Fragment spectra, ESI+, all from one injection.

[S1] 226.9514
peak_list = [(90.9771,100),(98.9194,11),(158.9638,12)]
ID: Reads as salt cluster ion (C3HO4F3Na3+). Confidence 0.97. tR 0.8 min.

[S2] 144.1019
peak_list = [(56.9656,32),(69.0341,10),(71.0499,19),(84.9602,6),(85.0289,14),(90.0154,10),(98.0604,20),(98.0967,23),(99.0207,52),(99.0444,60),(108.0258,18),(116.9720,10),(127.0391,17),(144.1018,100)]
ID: Composition C7H14NO2+; not identified further. tR 2.6 min.

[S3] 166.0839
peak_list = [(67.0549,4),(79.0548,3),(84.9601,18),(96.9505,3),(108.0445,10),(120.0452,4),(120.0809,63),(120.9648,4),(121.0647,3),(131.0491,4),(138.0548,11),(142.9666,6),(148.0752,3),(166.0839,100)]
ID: Tentative composition C7H13NNaO2+. Another ion of the same compound would help confirm this. tR 2.8 min.

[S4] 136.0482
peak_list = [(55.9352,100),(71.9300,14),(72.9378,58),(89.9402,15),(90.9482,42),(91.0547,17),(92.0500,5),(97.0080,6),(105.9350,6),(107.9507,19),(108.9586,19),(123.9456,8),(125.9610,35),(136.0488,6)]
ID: Reads as inorganic or metal-containing ion. Confidence 0.80. tR 2.8 min.

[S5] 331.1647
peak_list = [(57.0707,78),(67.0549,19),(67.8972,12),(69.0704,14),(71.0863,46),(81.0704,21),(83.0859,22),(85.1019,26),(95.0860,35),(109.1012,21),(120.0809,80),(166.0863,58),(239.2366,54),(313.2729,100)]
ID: Composition C18H23N2O4+; not identified further. Likely class: Carboxylic acids and derivatives. Confidence 1.00. tR 4.7 min.
Annotated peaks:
- m/z 57.0707 C4H9+
- m/z 67.0549 C5H7+
- m/z 69.0704 C5H9+
- m/z 71.0863 C5H11+
- m/z 81.0704 C6H9+
- m/z 83.0859 C6H11+
- m/z 85.1019 C6H13+
- m/z 95.0860 C7H11+
- m/z 109.1012 C8H13+
- m/z 120.0809 C8H10N+
- m/z 166.0863 C9H12NO2+

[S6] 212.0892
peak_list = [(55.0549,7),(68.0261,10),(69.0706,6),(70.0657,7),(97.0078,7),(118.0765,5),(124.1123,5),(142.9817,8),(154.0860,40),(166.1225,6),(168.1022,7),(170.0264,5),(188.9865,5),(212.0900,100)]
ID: Tentative composition C8H15NNaO4+. Another ion of the same compound would help confirm this. Confidence 0.83. tR 4.7 min.
Annotated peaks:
- m/z 55.0549 C4H7+
- m/z 69.0706 C5H9+
- m/z 70.0657 C4H8N+
- m/z 154.0860 C8H12NO2+
- m/z 212.0900 C8H15NNaO4+ (precursor)

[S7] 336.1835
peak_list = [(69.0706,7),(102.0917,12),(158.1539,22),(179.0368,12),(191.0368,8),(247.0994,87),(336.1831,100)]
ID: Composition C18H27ClN3O+; not identified further. tR 4.8 min.

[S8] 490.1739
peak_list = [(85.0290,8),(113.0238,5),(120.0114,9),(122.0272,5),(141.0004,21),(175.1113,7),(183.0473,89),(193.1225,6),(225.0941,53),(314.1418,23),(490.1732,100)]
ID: Small ions: 113.0238 C5H5O3+, 85.0290 C4H5O2+. tR 5.3 min.

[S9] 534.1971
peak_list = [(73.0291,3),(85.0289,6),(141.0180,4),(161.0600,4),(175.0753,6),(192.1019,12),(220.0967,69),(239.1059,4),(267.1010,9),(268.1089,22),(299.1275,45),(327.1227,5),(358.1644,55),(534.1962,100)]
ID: Small ions: 85.0289 C4H5O2+, 73.0291 C3H5O2+. tR 5.4 min.

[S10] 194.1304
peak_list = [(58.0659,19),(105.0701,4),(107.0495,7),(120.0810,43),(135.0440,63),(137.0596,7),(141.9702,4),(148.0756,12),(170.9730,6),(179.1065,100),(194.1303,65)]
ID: Small ions: 120.0810 C8H10N+, 107.0495 C7H7O+. tR 5.5 min.

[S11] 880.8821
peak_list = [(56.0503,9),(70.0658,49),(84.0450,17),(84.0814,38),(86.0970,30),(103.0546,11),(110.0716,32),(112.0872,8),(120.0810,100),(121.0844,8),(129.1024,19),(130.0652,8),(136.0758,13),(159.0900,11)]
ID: Small ions: 136.0758 C8H10NO+, 130.0652 C9H8N+, 129.1024 C6H13N2O+, 120.0810 C8H10N+, 112.0872 C5H10N3+, 110.0716 C5H8N3+, 103.0546 C8H7+, 86.0970 C5H12N+, 84.0814 C5H10N+, 84.0450 C4H6NO+, 70.0658 C4H8N+. tR 5.5 min.

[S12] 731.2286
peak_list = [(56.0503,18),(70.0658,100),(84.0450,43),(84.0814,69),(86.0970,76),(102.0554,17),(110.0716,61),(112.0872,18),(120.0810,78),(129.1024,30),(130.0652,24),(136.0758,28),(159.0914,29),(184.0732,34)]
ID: Small ions: 136.0758 C8H10NO+, 130.0652 C9H8N+, 129.1024 C6H13N2O+, 120.0810 C8H10N+, 112.0872 C5H10N3+, 110.0716 C5H8N3+, 102.0554 C4H8NO2+, 86.0970 C5H12N+, 84.0814 C5H10N+, 84.0450 C4H6NO+, 70.0658 C4H8N+. tR 5.5 min.

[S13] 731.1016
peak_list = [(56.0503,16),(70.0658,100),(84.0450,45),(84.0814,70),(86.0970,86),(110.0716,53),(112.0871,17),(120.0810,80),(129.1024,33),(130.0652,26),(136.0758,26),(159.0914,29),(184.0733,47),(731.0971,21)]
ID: Small ions: 136.0758 C8H10NO+, 130.0652 C9H8N+, 129.1024 C6H13N2O+, 120.0810 C8H10N+, 112.0871 C5H10N3+, 110.0716 C5H8N3+, 86.0970 C5H12N+, 84.0814 C5H10N+, 84.0450 C4H6NO+, 70.0658 C4H8N+. tR 5.6 min.

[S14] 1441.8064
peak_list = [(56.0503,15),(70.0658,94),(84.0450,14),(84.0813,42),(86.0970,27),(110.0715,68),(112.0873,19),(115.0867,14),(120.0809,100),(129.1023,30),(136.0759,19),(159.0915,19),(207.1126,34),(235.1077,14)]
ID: Small ions: 136.0759 C8H10NO+, 129.1023 C6H13N2O+, 120.0809 C8H10N+, 115.0867 C5H11N2O+, 112.0873 C5H10N3+, 110.0715 C5H8N3+, 86.0970 C5H12N+, 84.0813 C5H10N+, 84.0450 C4H6NO+, 70.0658 C4H8N+. tR 5.6 min.

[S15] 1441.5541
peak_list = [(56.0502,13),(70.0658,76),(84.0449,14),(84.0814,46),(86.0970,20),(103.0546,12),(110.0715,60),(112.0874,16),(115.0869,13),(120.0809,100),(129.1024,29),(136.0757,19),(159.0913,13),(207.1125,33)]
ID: Small ions: 136.0757 C8H10NO+, 129.1024 C6H13N2O+, 120.0809 C8H10N+, 115.0869 C5H11N2O+, 112.0874 C5H10N3+, 110.0715 C5H8N3+, 103.0546 C8H7+, 86.0970 C5H12N+, 84.0814 C5H10N+, 84.0449 C4H6NO+, 70.0658 C4H8N+. tR 5.6 min.

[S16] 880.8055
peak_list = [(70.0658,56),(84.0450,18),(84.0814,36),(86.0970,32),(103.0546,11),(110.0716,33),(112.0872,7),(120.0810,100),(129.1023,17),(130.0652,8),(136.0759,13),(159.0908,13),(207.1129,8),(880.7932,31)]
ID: Small ions: 136.0759 C8H10NO+, 130.0652 C9H8N+, 129.1023 C6H13N2O+, 120.0810 C8H10N+, 112.0872 C5H10N3+, 110.0716 C5H8N3+, 103.0546 C8H7+, 86.0970 C5H12N+, 84.0814 C5H10N+, 84.0450 C4H6NO+, 70.0658 C4H8N+. tR 5.6 min.

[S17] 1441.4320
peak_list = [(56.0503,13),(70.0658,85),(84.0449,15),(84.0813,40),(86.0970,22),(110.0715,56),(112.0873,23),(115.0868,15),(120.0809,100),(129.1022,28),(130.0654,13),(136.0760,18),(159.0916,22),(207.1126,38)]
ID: Small ions: 136.0760 C8H10NO+, 130.0654 C9H8N+, 129.1022 C6H13N2O+, 120.0809 C8H10N+, 115.0868 C5H11N2O+, 112.0873 C5H10N3+, 110.0715 C5H8N3+, 86.0970 C5H12N+, 84.0813 C5H10N+, 84.0449 C4H6NO+, 70.0658 C4H8N+. tR 5.6 min.

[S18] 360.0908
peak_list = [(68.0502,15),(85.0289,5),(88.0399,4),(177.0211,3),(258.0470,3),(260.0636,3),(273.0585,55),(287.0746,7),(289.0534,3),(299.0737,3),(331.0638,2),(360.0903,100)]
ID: Likely formula C18H15ClFN3O2 ([M+H]+, ion C18H16ClFN3O2+). tR 5.7 min.

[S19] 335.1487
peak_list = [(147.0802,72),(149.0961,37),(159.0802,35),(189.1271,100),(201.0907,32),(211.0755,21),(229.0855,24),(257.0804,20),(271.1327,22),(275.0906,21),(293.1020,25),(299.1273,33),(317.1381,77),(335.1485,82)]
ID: Composition C18H23O6+; not identified further. tR 5.7 min.

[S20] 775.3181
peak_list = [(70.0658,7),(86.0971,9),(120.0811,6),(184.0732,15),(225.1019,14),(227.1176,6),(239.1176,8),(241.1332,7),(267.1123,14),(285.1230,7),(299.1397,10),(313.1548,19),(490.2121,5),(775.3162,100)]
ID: Small ions: 120.0811 C8H10N+, 86.0971 C5H12N+, 70.0658 C4H8N+. tR 5.8 min.

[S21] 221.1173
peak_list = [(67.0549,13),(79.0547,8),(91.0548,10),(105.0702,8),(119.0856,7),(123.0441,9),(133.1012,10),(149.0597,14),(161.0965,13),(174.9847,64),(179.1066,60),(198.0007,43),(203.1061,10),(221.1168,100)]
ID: Composition C13H17O3+; not identified further. Confidence 1.00. tR 6.0 min.
Annotated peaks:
- m/z 67.0549 C5H7+
- m/z 79.0547 C6H7+
- m/z 91.0548 C7H7+
- m/z 105.0702 C8H9+
- m/z 119.0856 C9H11+
- m/z 123.0441 C7H7O2+
- m/z 133.1012 C10H13+
- m/z 149.0597 C9H9O2+
- m/z 161.0965 C11H13O+
- m/z 179.1066 C11H15O2+
- m/z 221.1168 C13H17O3+ (precursor)

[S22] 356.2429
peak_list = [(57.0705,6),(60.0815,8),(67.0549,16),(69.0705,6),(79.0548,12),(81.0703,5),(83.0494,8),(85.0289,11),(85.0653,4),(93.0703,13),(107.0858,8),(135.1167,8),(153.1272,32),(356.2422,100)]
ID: Likely formula C19H33NO5 ([M+H]+, ion C19H34NO5+). Confidence 0.89. tR 6.0 min.
Annotated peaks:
- m/z 57.0705 C4H9+
- m/z 60.0815 C3H10N+
- m/z 67.0549 C5H7+
- m/z 69.0705 C5H9+
- m/z 79.0548 C6H7+
- m/z 81.0703 C6H9+
- m/z 83.0494 C5H7O+
- m/z 85.0289 C4H5O2+
- m/z 85.0653 C5H9O+
- m/z 93.0703 C7H9+
- m/z 107.0858 C8H11+
- m/z 135.1167 C10H15+
- m/z 153.1272 C10H17O+
- m/z 356.2422 C19H34NO5+ (precursor)

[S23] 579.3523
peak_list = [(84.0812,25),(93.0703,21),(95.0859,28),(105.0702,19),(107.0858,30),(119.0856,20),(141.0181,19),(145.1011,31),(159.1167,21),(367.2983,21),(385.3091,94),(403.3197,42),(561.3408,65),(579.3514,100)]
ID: Small ions: 145.1011 C11H13+, 119.0856 C9H11+, 107.0858 C8H11+, 105.0702 C8H9+, 95.0859 C7H11+, 93.0703 C7H9+, 84.0812 C5H10N+. tR 6.3 min.

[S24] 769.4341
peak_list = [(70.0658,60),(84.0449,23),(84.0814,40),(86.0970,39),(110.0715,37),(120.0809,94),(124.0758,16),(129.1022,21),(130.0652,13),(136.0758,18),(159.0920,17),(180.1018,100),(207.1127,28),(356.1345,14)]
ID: Small ions: 159.0920 C10H11N2+, 136.0758 C8H10NO+, 130.0652 C9H8N+, 129.1022 C6H13N2O+, 124.0758 C7H10NO+, 120.0809 C8H10N+, 110.0715 C5H8N3+, 86.0970 C5H12N+, 84.0814 C5H10N+, 84.0449 C4H6NO+, 70.0658 C4H8N+. tR 6.4 min.

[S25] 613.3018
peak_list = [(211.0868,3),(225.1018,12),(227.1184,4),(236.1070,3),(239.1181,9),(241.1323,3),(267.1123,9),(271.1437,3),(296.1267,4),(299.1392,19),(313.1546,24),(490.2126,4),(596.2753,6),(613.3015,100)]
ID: Likely formula C35H40N4O6 ([M+H]+, ion C35H41N4O6+). tR 6.5 min.

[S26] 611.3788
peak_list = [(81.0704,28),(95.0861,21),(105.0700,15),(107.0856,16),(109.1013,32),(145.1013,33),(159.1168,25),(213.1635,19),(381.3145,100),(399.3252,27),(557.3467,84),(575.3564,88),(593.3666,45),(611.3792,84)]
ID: Composition C33H55O10+; not identified further. tR 6.8 min.

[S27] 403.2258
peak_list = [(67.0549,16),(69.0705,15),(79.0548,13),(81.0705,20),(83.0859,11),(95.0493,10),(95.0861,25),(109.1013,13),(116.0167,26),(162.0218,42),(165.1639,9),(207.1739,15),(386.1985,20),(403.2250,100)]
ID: Likely formula C19H34N2O5S ([M+H]+, ion C19H35N2O5S+). Likely class: Carboxylic acids and derivatives. Confidence 0.83. tR 6.9 min.
Annotated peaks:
- m/z 67.0549 C5H7+
- m/z 69.0705 C5H9+
- m/z 79.0548 C6H7+
- m/z 81.0705 C6H9+
- m/z 83.0859 C6H11+
- m/z 95.0493 C6H7O+
- m/z 95.0861 C7H11+
- m/z 109.1013 C8H13+
- m/z 116.0167 C4H6NOS+
- m/z 165.1639 C12H21+
- m/z 403.2250 C19H35N2O5S+ (precursor)

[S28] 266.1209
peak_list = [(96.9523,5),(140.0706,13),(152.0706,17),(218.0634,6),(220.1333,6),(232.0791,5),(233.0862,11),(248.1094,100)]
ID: Small ions: 152.0706 C8H10NO2+, 140.0706 C7H10NO2+. tR 7.2 min.

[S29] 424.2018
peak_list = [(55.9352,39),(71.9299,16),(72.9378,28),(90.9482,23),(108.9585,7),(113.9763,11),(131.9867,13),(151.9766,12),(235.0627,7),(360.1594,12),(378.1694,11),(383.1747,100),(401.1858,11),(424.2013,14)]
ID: Reads as iron adduct ion (FeC17H39N3O3Cl+). Confidence 0.57. tR 8.3 min.

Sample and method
Organism: Homo sapiens
Study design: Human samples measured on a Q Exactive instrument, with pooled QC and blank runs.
Method: Q Exactive
Study: data grenoble-08-06-2020-blabla
Repository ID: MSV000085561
